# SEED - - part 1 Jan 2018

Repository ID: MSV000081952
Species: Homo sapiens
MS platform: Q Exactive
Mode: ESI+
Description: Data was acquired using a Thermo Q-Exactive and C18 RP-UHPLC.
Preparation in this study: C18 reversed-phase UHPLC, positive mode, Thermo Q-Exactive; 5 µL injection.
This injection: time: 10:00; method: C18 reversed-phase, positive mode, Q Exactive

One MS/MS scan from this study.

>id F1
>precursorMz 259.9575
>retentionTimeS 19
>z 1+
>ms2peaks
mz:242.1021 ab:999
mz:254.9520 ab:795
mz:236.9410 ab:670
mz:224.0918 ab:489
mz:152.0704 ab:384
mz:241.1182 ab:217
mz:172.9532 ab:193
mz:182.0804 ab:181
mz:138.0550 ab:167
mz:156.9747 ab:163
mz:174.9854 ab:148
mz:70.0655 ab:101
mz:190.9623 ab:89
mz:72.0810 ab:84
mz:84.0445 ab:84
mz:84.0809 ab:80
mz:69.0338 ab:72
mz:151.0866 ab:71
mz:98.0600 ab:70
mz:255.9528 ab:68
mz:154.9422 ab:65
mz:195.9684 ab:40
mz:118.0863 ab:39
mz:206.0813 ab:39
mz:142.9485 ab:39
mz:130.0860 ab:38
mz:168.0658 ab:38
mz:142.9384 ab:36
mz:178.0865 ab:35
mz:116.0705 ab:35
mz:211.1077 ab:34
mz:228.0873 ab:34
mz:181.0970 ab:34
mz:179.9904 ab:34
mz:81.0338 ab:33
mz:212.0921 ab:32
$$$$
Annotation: Formula: undetermined. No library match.
